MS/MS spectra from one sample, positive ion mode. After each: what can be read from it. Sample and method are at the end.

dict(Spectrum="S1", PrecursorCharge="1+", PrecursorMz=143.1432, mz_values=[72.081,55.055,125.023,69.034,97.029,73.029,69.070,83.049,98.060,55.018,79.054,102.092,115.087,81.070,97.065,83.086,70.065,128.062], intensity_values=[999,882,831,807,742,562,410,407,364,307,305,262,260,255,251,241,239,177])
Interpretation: Low-mass fragments fit 83.086 C6H11+, 72.081 C4H10N+, 70.065 C4H8N+, 69.070 C5H9+, 55.055 C4H7+. Often a marker: 70.065 (proline immonium); isomers are possible. Formula: undetermined. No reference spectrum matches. Elutes at 0.2 min.

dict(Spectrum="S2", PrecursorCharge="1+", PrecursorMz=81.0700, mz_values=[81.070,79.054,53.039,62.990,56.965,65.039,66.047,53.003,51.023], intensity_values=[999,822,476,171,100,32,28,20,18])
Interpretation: Composition C6H9+; not identified further. Elutes at 0.2 min.

dict(Spectrum="S3", PrecursorCharge="1+", PrecursorMz=100.0394, mz_values=[72.045,100.039,56.050,55.018,55.055,82.029,57.935,82.065,72.081,58.943,89.002,75.945,88.004,57.070,83.013,83.049,54.034,58.066], intensity_values=[999,543,247,141,116,115,113,99,99,64,61,49,43,40,39,36,35,32], label=["C3H6NO+ (CO lost)","precursor","C3H6N+ (CO2 lost)","C3H3O+ (CH3NO lost)","","C4H4NO+ (H2O lost)","","","","","","","","","","","",""])
Interpretation: [M+H]+ of C4H5NO2; best candidate, uncertain: Succinimide, O=C1CCC(=O)N1. Estimated probability 0.56. Elutes at 0.2 min.
Ranked candidates for C4H5NO2 [M+H]+: Succinimide, O=C1CCC(=O)N1, p=56%; 5-iminooxolan-2-one, N=C1CCC(=O)O1, p=12%; other, p=32%

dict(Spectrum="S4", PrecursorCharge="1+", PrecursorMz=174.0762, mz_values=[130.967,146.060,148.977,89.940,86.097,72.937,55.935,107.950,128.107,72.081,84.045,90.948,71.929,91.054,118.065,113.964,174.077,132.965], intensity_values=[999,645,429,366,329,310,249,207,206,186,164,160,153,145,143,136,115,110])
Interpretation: Composition C7H12NO4+; not identified further. This scan alone may not settle the call. Much of the strong signal is not assigned to this ion. Elutes at 0.2 min.

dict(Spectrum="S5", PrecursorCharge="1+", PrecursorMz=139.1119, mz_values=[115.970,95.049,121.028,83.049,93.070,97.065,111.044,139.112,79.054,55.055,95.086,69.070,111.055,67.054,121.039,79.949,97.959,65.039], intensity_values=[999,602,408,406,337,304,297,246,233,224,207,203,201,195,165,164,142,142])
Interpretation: Losses from the precursor: C3H6 to 97.065, C2H6O to 93.070, C4H8 to 83.049. Low-mass fragments fit 97.065 C6H9O+, 95.086 C7H11+, 95.049 C6H7O+, 93.070 C7H9+, 83.049 C5H7O+, 79.054 C6H7+, 69.070 C5H9+, 67.054 C5H7+, 65.039 C5H5+, 55.055 C4H7+. Formula: undetermined. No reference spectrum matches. Elutes at 0.2 min.

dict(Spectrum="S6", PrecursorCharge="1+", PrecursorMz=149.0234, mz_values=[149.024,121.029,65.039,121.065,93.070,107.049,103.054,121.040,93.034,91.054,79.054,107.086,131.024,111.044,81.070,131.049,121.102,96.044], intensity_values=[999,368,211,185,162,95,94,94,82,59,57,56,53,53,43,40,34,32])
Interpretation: Composition C8H5O3+; not identified further. Elutes at 0.2 min.

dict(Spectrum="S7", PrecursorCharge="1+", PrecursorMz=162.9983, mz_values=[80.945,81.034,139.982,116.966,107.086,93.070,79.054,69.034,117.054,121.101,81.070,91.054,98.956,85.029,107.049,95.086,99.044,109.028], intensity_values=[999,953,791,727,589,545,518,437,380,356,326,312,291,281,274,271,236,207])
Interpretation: Likely inorganic or metal-containing ion. This scan alone may not settle the call. Estimated probability 0.78. Elutes at 0.2 min.

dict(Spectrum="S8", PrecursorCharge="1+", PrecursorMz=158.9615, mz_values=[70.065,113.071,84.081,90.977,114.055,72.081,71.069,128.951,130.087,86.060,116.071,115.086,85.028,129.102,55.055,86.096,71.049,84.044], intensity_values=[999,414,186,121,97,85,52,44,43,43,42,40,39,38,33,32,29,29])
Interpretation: Reads as iron adduct ion (FeC3H5NO3+). This scan alone may not settle the call. Estimated probability 0.95. Elutes at 0.2 min.

dict(Spectrum="S9", PrecursorCharge="1+", PrecursorMz=72.0809, mz_values=[55.055,72.081,57.058,56.050,53.039], intensity_values=[999,754,288,48,42], label=["C4H7+ (NH3 lost)","precursor","","C3H6N+ (CH4 lost)",""])
Interpretation: Composition C4H10N+; not identified further. May be an in-source fragment. Estimated probability 1.00. Elutes at 0.2 min.

dict(Spectrum="S10", PrecursorCharge="1+", PrecursorMz=332.2070, mz_values=[104.107,84.081,70.065,129.102,185.960,314.085,147.113,130.086,84.045,180.904,75.055,72.081,86.096,198.876,169.986,96.922,87.055,129.065], intensity_values=[999,567,334,319,254,221,213,189,143,113,109,104,95,79,65,60,57,57], label=["C5H14NO+","C5H10N+","C4H8N+","","","","","C6H12NO2+","C4H6NO+","","","C4H10N+","C5H12N+","","","","",""])
Interpretation: Ion formula probably C16H30NO6+. The call may need more than this one scan. Estimated probability 0.54. Elutes at 0.2 min.

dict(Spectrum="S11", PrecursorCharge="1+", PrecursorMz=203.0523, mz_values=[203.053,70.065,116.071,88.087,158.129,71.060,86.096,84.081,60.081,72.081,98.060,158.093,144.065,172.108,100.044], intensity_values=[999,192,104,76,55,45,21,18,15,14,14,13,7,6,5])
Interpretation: Low-mass fragments fit 98.060 C5H8NO+, 71.060 C3H7N2+. Formula: undetermined. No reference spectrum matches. Elutes at 0.3 min.

dict(Spectrum="S12", PrecursorCharge="1+", PrecursorMz=296.0661, mz_values=[104.107,296.066,236.993,86.096,60.081,71.073], intensity_values=[999,559,327,213,32,26], label=["C5H14NO+ choline","precursor","C5H11KO6P+ (C3H9N lost)","C5H12N+","",""])
Interpretation: [M+K]+ of C8H20NO6P, probably Glycero-3-phosphocholine, C[N+](C)(C)CCOP(=O)([O-])OCC(O)CO. Likely class: Glycerophospholipids. Estimated probability 0.87. Elutes at 0.3 min.
Ranked candidates for C8H20NO6P [M+K]+: Glycero-3-phosphocholine, C[N+](C)(C)CCOP(=O)([O-])OCC(O)CO, p=87%; other, p=13%

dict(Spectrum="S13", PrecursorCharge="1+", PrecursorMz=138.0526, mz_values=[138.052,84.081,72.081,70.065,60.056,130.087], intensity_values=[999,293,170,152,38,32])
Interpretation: Ion formula probably C5H9NNaO2+. May be an in-source fragment. Elutes at 0.3 min.

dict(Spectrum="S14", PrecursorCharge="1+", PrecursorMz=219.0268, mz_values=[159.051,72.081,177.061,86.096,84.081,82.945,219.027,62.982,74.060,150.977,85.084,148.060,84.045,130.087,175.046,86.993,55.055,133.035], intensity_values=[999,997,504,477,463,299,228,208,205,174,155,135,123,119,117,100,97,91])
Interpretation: Low-mass fragments fit 84.045 C4H6NO+, 74.060 C3H8NO+. Formula: undetermined. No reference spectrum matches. Elutes at 0.3 min.

dict(Spectrum="S15", PrecursorCharge="1+", PrecursorMz=206.0555, mz_values=[146.982,206.056,86.097,70.065,85.029,71.073,174.014,84.081,87.033], intensity_values=[999,409,342,50,42,38,35,26,23], label=["C2H5NaO4P+ (C3H9N lost)","precursor","C5H12N+ (H2NaO4P lost)","C4H8N+ (CH6NaO4P lost)","","","","",""])
Interpretation: [M+Na]+ of C5H14NO4P, probably Phosphocholine, C[N+](C)(C)CCOP(=O)([O-])O. Likely class: Organic phosphoric acids and derivatives. Estimated probability 0.90. Elutes at 0.3 min.
Ranked candidates for C5H14NO4P [M+Na]+: Phosphocholine, C[N+](C)(C)CCOP(=O)([O-])O, p=90%; other, p=10%

dict(Spectrum="S16", PrecursorCharge="1+", PrecursorMz=170.0328, mz_values=[152.022,170.032,110.071,124.087,152.070], intensity_values=[999,474,107,46,38], label=["C4H7KN3O+ (H2O lost)","precursor","","",""])
Interpretation: [M+K]+ of C4H9N3O2, probably Creatine, CN(CC(=O)O)C(=N)N. Likely class: Carboxylic acids and derivatives. This ion alone may not settle the call. Estimated probability 0.78. Elutes at 0.3 min.

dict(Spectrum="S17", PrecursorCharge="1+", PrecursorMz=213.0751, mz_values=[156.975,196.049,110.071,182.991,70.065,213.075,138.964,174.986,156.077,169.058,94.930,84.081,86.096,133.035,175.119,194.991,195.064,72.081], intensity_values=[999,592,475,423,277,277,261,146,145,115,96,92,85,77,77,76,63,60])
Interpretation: Ion formula probably C6H14KN4O2+. Elutes at 0.3 min.

dict(Spectrum="S18", PrecursorCharge="1+", PrecursorMz=274.0692, mz_values=[72.081,70.065,175.119,84.081,274.069,60.056,116.071,158.093,142.098,112.087,257.161,95.060,130.098,115.087,55.055,129.102,238.119,86.096], intensity_values=[999,850,763,389,274,273,260,189,138,129,113,111,102,89,86,80,75,75], label=["C4H10N+","C4H8N+","","C5H10N+ (C4H7KO6 lost)","precursor","","C5H10NO2+ (C4H7KO4 lost)","","","","","","","","C4H7+","","","C5H12N+ (C4H5KO6 lost)"])
Interpretation: Ion formula probably C9H17KNO6+. This ion alone may not settle the call. Estimated probability 0.64. Elutes at 0.3 min.

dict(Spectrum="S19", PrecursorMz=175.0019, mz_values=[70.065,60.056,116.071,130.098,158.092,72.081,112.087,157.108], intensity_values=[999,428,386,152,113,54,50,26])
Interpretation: Formula: undetermined. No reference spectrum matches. Elutes at 0.3 min.

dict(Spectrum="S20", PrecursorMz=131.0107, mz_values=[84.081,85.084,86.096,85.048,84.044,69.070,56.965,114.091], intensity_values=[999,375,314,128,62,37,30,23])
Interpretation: Formula: undetermined. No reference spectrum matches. Elutes at 0.3 min.

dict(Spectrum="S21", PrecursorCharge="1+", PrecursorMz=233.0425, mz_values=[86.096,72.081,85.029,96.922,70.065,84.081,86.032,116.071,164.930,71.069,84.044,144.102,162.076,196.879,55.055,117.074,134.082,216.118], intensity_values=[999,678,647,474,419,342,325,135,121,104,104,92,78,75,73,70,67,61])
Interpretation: Low-mass fragments fit 116.071 C5H10NO2+, 85.029 C4H5O2+, 84.081 C5H10N+, 84.044 C4H6NO+, 72.081 C4H10N+, 70.065 C4H8N+, 55.055 C4H7+. Often a marker: 84.081 (lysine or pipecolate immonium), 70.065 (proline immonium); isomers are possible. Formula: undetermined. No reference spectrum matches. Elutes at 0.3 min.

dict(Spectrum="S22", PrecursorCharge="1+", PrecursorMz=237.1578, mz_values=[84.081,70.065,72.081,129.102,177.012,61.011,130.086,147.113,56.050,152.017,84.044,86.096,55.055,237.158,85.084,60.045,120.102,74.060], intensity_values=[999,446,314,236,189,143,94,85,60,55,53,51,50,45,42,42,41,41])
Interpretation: Low-mass fragments fit 147.113 C6H15N2O2+, 130.086 C6H12NO2+, 129.102 C6H13N2O+, 86.096 C5H12N+, 84.081 C5H10N+, 84.044 C4H6NO+, 72.081 C4H10N+, 70.065 C4H8N+, 56.050 C3H6N+, 55.055 C4H7+. Often a marker: 84.081 (lysine or pipecolate immonium), 70.065 (proline immonium); isomers are possible. Formula: undetermined. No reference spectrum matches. Elutes at 0.3 min.

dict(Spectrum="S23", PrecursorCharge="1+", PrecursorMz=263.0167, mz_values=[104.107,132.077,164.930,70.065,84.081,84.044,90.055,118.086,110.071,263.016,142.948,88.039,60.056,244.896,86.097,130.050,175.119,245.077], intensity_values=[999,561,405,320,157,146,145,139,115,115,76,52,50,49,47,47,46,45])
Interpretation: Low-mass fragments fit 110.071 C5H8N3+, 88.039 C3H6NO2+, 84.044 C4H6NO+. Formula: undetermined. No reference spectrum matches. Elutes at 0.3 min.

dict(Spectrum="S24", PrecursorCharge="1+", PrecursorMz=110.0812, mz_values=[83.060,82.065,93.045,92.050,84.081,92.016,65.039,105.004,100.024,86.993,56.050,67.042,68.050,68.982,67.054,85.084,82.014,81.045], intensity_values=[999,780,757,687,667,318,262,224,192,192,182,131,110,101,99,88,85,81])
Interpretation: Ion formula probably C3H12NO3+. This ion alone may not settle the call. Elutes at 0.3 min.

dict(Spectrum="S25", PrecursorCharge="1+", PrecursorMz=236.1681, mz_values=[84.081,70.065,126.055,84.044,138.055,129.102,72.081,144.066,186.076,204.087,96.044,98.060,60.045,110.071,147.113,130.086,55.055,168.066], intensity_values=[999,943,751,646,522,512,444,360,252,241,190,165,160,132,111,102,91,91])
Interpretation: Low-mass fragments fit 72.081 C4H10N+, 60.045 C2H6NO+. Tentative formulas, best first: C11H26NO2S+, score 0.31. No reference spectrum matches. Elutes at 0.4 min.

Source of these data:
Species: Mus musculus
Acquired on: Q Exactive
Preparation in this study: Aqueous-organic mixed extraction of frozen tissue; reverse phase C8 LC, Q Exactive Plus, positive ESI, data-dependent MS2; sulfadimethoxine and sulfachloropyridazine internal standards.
Health: healthy
Time: 12 days post infection
Setting: 7.5 cm from anus
Treatment: uninfected control
Material: large intestine tissue
Method: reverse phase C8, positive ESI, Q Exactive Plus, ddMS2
Title: Mice GIMap Large-Intestine Positive
